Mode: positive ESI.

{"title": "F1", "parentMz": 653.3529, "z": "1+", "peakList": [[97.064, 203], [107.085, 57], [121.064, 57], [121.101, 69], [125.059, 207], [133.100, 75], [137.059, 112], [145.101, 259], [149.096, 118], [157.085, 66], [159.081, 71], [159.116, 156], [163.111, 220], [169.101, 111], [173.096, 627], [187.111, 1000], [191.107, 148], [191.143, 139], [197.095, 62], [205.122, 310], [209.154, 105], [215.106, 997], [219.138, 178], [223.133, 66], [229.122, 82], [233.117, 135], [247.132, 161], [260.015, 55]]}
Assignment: Ion formula probably C34H53O12+. tR 715 s.
Peak formulas, by exact mass: 97.064: C6H9O+; 107.085: C8H11+; 121.064: C8H9O+; 121.101: C9H13+; 125.059: C7H9O2+; 133.100: C10H13+; 137.059: C8H9O2+; 145.101: C11H13+; 149.096: C10H13O+; 157.085: C8H13O3+; 159.081: C11H11O+; 159.116: C12H15+; 163.111: C11H15O+; 169.101: C13H13+; 173.096: C12H13O+; 187.111: C13H15O+; 191.107: C12H15O2+; 191.143: C13H19O+; 197.095: C14H13O+; 205.122: C13H17O2+; 209.154: C13H21O2+; 215.106: C14H15O2+; 219.138: C14H19O2+; 229.122: C15H17O2+; 233.117: C14H17O3+; 247.132: C15H19O3+

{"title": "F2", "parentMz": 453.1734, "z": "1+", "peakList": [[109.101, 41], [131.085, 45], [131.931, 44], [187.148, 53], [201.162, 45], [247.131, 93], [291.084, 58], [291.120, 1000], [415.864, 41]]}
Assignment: Ion formula probably C20H30NaO10+. tR 590 s.
Peak formulas, by exact mass: 109.101: C8H13+; 131.085: C10H11+; 187.148: C14H19+; 201.162: C15H21+; 291.120: C14H20NaO5+

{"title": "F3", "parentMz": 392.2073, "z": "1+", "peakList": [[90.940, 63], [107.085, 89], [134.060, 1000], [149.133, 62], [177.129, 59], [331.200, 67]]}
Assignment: Formula candidates: C21H30NO6+ (score 0.40, explains 56%). Low-mass fragments fit 107.085 C8H11+. tR 604 s.

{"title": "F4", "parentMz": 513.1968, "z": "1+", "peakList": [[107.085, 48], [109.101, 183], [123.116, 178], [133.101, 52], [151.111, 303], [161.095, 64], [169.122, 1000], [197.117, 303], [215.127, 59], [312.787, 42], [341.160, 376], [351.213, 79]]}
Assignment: Ion formula probably C24H33O12+. tR 677 s.
Peak formulas, by exact mass: 107.085: C8H11+; 109.101: C8H13+; 123.116: C9H15+; 133.101: C10H13+; 151.111: C10H15O+; 161.095: C11H13O+; 169.122: C10H17O2+; 197.117: C11H17O3+; 215.127: C11H19O4+

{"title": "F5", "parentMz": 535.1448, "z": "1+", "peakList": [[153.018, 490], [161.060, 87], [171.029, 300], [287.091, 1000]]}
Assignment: The ion is C25H27O13+. tR 686 s.

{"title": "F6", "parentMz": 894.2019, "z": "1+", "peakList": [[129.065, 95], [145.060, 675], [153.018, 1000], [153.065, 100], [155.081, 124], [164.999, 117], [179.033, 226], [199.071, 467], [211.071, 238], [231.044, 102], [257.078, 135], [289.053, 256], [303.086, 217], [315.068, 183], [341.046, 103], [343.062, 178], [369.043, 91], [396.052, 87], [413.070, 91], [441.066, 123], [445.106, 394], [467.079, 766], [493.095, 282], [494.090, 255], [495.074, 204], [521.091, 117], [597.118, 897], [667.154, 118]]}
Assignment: Low-mass fragments fit 155.081 C7H11N2O2+, 153.065 C7H9N2O2+, 145.060 C5H9N2O3+, 129.065 C5H9N2O2+. tR 653 s.

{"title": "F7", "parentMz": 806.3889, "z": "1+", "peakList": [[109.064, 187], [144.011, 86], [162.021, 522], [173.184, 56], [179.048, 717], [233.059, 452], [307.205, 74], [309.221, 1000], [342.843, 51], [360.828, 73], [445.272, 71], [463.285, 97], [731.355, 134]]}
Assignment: Neutral losses: C2H5NO2 to 731.355. Low-mass fragments fit 109.064 C7H9O+. tR 690 s.

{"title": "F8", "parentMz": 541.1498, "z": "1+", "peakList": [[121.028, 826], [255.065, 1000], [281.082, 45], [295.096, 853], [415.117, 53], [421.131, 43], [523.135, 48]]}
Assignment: Formula candidates: C31H25O9+ (score 0.77, explains 66%). If right, neutral C31H24O9, [M+H]+. Assuming C31H25O9+: main product ions: 415.117 C25H19O6+, 295.096 C18H15O4+, 255.065 C15H11O4+, 121.028 C7H5O2+. tR 714 s.

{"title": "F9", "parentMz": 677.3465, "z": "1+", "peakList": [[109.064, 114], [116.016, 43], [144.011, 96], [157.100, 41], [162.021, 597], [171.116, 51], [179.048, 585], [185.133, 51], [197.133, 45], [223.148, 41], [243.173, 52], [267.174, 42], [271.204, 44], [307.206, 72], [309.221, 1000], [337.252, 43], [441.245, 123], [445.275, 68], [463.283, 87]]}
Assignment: Low-mass fragments fit 171.116 C13H15+, 109.064 C7H9O+. tR 690 s.

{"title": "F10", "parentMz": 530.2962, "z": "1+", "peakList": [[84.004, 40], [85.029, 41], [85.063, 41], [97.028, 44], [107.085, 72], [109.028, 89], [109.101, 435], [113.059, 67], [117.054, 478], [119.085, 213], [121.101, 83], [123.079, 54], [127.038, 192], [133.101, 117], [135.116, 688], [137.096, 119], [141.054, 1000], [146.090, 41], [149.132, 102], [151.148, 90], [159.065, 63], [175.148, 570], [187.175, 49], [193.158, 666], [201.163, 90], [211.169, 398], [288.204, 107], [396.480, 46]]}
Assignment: Ion formula probably C26H44NO10+. tR 662 s.
Peak formulas, by exact mass: 85.029: C4H5O2+; 97.028: C5H5O2+; 107.085: C8H11+; 109.028: C6H5O2+; 109.101: C8H13+; 113.059: C6H9O2+; 117.054: C5H9O3+; 119.085: C9H11+; 121.101: C9H13+; 127.038: C6H7O3+; 133.101: C10H13+; 135.116: C10H15+; 137.096: C9H13O+; 141.054: C7H9O3+; 149.132: C11H17+; 151.148: C11H19+; 159.065: C7H11O4+; 175.148: C13H19+; 193.158: C13H21O+; 201.163: C15H21+; 211.169: C13H23O2+

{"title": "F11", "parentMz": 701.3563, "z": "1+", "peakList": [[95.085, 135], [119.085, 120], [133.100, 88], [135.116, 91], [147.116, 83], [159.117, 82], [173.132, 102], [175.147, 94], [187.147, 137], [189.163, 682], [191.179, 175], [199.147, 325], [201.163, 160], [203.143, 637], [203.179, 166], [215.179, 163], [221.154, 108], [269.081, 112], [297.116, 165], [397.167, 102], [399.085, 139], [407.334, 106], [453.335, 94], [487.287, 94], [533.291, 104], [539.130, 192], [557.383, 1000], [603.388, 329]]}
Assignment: Formula candidates: C37H51F2N4O5S+ (score 0.15, explains 95%). Low-mass fragments fit 159.117 C12H15+, 147.116 C11H15+, 135.116 C10H15+, 119.085 C9H11+, 95.085 C7H11+. tR 610 s.

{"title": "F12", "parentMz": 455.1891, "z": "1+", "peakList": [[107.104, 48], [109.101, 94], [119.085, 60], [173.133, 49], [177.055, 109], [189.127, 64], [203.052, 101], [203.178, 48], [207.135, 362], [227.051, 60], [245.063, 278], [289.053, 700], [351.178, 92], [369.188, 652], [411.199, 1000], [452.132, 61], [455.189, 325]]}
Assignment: Likely formula C20H32O10 ([M+Na]+, ion C20H32NaO10+). tR 639 s.
Peak formulas, by exact mass: 109.101: C8H13+; 119.085: C9H11+; 173.133: C13H17+; 177.055: C10H9O3+; 189.127: C13H17O+; 203.052: C6H12NaO6+; 203.178: C15H23+; 207.135: C11H20NaO2+; 289.053: C9H14NaO9+; 351.178: C19H27O6+; 369.188: C19H29O7+ loss of CH3NaO3; 455.189: precursor

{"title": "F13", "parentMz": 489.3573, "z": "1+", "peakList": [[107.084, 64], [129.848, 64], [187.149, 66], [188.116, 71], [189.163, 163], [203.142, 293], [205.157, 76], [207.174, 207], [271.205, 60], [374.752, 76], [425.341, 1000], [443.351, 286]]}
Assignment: [M+H]+ of C30H48O5; a weak lead is CC1(CO)CCC2(C(=O)O)CCC3(C)C(=CCC4C5(C)CC(O)C(O)C(C)(C)C5CCC43C)C2C1 or something close to it. Class: Prenol lipids. tR 695 s.
Peak formulas, by exact mass: 107.084: C8H11+; 189.163: C14H21+; 203.142: C14H19O+; 205.157: C14H21O+; 207.174: C14H23O+; 271.205: C19H27O+; 425.341: C29H45O2+ loss of CH2O2 + H2O; 443.351: C29H47O3+ loss of CH2O2
Ranked candidates for C30H48O5 [M+H]+: 0.30 euscaphic acid, CC1CCC2(C(=O)O)CCC3(C)C(=CCC4C5(C)CC(O)C(O)C(C)(C)C5CCC43C)C2C1(C)O; 0.12 CC1CCC2(C(=O)O)CCC3(C)C(=CCC4C5(C)C(O)C(O)C(O)C(C)(C)C5CCC43C)C2C1C; 0.09 Asiatic Acid, CC1CCC2(C(=O)O)CCC3(C)C(=CCC4C5(C)CC(O)C(O)C(C)(CO)C5CCC43C)C2C1C; 0.08 arjunic acid, CC1(C)CCC2(C(=O)O)CCC3(C)C(=CCC4C5(C)CC(O)C(O)C(C)(C)C5CCC43C)C2C1O; 0.03 CC1(CO)CCC2(C(=O)O)CCC3(C)C(=CCC4C5(C)CC(O)C(O)C(C)(C)C5CCC43C)C2C1; 0.38 something else

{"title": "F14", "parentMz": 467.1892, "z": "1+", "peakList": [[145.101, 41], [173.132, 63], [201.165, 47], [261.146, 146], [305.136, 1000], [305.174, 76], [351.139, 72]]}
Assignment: Likely formula C21H32O10 ([M+Na]+, ion C21H32NaO10+). tR 638 s.

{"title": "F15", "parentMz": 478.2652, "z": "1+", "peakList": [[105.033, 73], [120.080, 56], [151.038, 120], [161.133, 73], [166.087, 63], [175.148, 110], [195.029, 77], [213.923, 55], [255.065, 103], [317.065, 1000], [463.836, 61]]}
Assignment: Ion formula probably C22H40NO10+. This ion alone may not settle the call. Some main peaks are unassigned, so the spectrum may be mixed. tR 590 s.

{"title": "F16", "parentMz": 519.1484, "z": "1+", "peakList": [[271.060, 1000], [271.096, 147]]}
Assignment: Ion formula probably C25H27O12+. tR 590 s.

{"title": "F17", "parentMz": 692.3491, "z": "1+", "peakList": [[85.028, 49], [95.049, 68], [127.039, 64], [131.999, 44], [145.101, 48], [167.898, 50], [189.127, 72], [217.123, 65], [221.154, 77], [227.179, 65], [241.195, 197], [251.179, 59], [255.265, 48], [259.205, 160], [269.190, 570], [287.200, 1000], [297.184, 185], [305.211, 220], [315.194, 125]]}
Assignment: Likely formula C32H50O15 ([M+NH4]+, ion C32H54NO15+). Class: Prenol lipids. tR 608 s.
Peak formulas, by exact mass: 85.028: C4H5O2+; 95.049: C6H7O+; 127.039: C6H7O3+; 145.101: C11H13+; 189.127: C13H17O+; 227.179: C17H23+; 251.179: C19H23+; 259.205: C18H27O+; 269.190: C19H25O+; 287.200: C19H27O2+; 297.184: C20H25O2+; 315.194: C20H27O3+

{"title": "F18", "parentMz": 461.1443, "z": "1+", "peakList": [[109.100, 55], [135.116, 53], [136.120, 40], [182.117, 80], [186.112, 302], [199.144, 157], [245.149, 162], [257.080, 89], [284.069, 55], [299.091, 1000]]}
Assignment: Likely formula C23H24O10 ([M+H]+, ion C23H25O10+). tR 615 s.
Peak formulas, by exact mass: 109.100: C8H13+; 135.116: C10H15+; 257.080: C15H13O4+; 299.091: C17H15O5+

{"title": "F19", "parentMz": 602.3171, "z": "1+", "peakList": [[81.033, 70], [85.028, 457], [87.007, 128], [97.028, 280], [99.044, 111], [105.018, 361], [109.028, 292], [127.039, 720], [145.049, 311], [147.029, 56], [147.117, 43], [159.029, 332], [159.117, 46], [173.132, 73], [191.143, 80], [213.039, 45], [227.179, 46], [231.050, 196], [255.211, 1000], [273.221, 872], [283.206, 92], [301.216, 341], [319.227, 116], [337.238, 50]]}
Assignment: Likely formula C29H44O12 ([M+NH4]+, ion C29H48NO12+). tR 650 s.
Peak formulas, by exact mass: 81.033: C5H5O+; 85.028: C4H5O2+; 87.007: C3H3O3+; 97.028: C5H5O2+; 99.044: C5H7O2+; 105.018: C3H5O4+; 109.028: C6H5O2+; 127.039: C6H7O3+; 145.049: C6H9O4+; 147.029: C5H7O5+; 147.117: C11H15+; 159.029: C6H7O5+; 159.117: C12H15+; 173.132: C13H17+; 191.143: C13H19O+; 213.039: C9H9O6+; 227.179: C17H23+; 231.050: C9H11O7+

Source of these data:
Organism: Sorghum bicolor
Acquired on: Orbitrap Fusion
Preparation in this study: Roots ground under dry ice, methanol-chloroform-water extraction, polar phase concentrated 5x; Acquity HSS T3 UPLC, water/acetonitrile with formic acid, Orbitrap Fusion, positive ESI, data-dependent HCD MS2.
Run details: strain: accession PI29; material: root; method: HSS T3 reversed-phase LC, positive ESI, Orbitrap Fusion
Dataset: Sorghum Root Metabolomics
